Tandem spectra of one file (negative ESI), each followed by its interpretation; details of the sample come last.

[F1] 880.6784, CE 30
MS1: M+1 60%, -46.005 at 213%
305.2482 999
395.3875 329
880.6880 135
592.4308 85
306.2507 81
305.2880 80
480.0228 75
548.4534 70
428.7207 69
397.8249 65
Best ion formula, uncertain: C51H95NO8P-. Eluted at 19.4 min.

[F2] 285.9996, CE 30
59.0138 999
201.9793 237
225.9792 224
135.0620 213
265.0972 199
Tentative formulas, best first: C6H10ClN3O6P- (68% of fragment height). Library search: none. The spectrum may be mixed. Eluted at 19.4 min.

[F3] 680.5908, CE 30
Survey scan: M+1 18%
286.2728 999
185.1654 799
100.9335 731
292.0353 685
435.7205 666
Best ion formula, uncertain: C42H79O6-. The selected precursor is its M+1 isotope peak. Eluted at 19.3 min.

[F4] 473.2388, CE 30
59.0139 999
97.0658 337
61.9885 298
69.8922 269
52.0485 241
No formula scored well. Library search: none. The spectrum may be mixed. Eluted at 19.7 min.

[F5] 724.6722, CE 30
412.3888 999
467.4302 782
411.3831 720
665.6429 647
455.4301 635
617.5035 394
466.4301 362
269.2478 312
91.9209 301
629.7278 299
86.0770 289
Best ion formula, uncertain: C45H88NO5-. The selected precursor is its M+2 isotope peak. Eluted at 19.4 min.

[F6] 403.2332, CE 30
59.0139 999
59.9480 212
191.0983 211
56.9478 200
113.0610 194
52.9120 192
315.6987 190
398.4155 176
Fragment formulas: 113.0610 C6H9O2-, 59.0139 C2H3O2-. Best ion formula, uncertain: C20H35O8-. The spectrum may be mixed. Eluted at 19.4 min.

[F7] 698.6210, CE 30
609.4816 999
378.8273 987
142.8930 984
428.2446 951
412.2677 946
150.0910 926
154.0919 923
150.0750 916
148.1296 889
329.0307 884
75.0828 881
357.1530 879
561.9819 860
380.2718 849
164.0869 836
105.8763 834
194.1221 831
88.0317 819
Best ion formula, uncertain: C43H85ClNO3-. This ion alone may not settle the call. Much of the strong signal is not assigned to this ion. Eluted at 19.6 min.

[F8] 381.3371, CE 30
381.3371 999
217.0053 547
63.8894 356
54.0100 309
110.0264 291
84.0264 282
Best ion formula, uncertain: C24H45O3-. Possibly formed in the source. The spectrum may be mixed. Eluted at 19.4 min.

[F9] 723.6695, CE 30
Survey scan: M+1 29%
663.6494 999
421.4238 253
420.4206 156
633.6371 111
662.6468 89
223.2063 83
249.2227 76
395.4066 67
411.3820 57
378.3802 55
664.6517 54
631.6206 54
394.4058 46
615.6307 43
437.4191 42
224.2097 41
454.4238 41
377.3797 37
Losses from the precursor: C2H4O2 to 663.6494. The ion is C45H88NO5-. The selected precursor is its M+1 isotope peak. Eluted at 19.5 min.

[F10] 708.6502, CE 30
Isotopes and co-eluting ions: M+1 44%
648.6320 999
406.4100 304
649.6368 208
The ion is C44H86NO5-. Eluted at 19.3 min.

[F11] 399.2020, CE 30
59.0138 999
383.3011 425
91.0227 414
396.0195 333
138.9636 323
Best ion formula, uncertain: C20H31O8-. Much of the strong signal is not assigned to this ion. The spectrum may be mixed. Eluted at 19.4 min.

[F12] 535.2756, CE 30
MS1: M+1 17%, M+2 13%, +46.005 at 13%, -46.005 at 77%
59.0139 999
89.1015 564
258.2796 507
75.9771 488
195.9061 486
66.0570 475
Best ion formula, uncertain: C25H43O12-. This ion alone may not settle the call. Much of the strong signal is not assigned to this ion. Eluted at 19.7 min.

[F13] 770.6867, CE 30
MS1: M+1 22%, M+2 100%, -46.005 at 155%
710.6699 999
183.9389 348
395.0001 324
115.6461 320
The ion is C46H92NO7-. Eluted at 19.4 min.

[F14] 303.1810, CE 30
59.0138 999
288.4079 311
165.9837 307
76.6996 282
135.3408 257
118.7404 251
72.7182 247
The ion is C15H27O6-. This scan alone may not settle the call. The spectrum may be mixed. Eluted at 19.5 min.

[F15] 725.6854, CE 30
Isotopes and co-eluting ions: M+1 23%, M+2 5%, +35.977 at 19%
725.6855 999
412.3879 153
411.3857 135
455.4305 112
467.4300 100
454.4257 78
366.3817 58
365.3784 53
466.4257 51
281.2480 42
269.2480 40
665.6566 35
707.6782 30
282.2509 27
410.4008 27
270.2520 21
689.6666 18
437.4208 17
Losses from the precursor: 2 H2O to 689.6666. The ion is C45H90NO5-. The selected precursor is its M+1 isotope peak. Eluted at 19.5 min.

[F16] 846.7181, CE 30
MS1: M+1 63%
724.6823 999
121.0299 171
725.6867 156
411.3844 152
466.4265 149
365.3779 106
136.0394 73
Best ion formula, uncertain: C52H96NO7-. This scan alone may not settle the call. Eluted at 19.6 min.

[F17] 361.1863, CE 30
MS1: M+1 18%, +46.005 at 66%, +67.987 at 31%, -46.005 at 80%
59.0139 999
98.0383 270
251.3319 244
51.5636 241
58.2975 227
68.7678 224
The ion is C17H29O8-. This scan alone may not settle the call. Eluted at 19.3 min.

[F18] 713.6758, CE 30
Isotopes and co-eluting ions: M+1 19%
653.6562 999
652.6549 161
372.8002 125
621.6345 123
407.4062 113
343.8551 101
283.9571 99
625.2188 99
Losses from the precursor: C2H4O2 to 653.6562. Tentative formulas, best first: C43H89N2O5- (29% of fragment height). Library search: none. Eluted at 19.5 min.

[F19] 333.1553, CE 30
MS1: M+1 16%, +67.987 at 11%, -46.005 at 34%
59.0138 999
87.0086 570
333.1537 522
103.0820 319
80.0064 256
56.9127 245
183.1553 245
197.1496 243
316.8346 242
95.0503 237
Best ion formula, uncertain: C15H25O8-. This scan alone may not settle the call. Eluted at 19.5 min.

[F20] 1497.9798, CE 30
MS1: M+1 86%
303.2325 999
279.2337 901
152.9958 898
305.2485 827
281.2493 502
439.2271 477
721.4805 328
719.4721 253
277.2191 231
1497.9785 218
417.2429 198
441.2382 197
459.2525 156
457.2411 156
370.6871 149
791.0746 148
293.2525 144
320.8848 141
Fragment formulas: 303.2325 C20H31O2-, 279.2337 C18H31O2-. Likely formula C85H144O17P2 ([M-H]-, ion C85H143O17P2-). Class: Glycerophospholipids. Eluted at 19.5 min.

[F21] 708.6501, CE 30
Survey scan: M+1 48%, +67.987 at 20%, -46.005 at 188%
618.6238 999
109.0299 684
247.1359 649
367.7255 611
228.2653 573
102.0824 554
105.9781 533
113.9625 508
Best ion formula, uncertain: C44H86NO5-. This scan alone may not settle the call. Eluted at 19.6 min.

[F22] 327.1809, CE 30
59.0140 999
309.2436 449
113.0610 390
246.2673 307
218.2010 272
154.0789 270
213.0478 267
Best ion formula, uncertain: C17H27O6-. The spectrum may be mixed. Eluted at 19.6 min.

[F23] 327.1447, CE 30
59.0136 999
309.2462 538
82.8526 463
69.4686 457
Best ion formula, uncertain: C16H23O7-. This scan alone may not settle the call. The spectrum may be mixed. Eluted at 19.6 min.

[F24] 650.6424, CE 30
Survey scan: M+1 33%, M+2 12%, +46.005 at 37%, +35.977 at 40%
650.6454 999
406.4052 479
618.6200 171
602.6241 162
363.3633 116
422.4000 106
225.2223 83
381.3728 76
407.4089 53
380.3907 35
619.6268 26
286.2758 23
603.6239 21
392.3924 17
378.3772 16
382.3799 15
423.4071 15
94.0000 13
No formula scored well. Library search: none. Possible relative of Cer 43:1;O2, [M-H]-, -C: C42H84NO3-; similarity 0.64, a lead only. Eluted at 19.5 min.

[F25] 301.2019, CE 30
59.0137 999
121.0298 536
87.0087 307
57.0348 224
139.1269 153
Assigned ions: 121.0298 C7H5O2-, 59.0137 C2H3O2-. Best ion formula, uncertain: C16H29O5-. The spectrum may be mixed. Eluted at 19.3 min.

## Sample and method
Organism: Caenorhabditis elegans
Instrument: Thermo Orbitrap ID-X Tribrid
Run details: genotype: wild type; material: whole worms (day 1 adults); time: day 1 adult; method: negative mode lipidomics, C18; medium: NGM plates with OP50, 51 mM NaCl; chromatography: Reversed phase; Thermo Accucore Vanquish C18+ UHPLC (100 x 2.1mm, 1.5um)
Dataset: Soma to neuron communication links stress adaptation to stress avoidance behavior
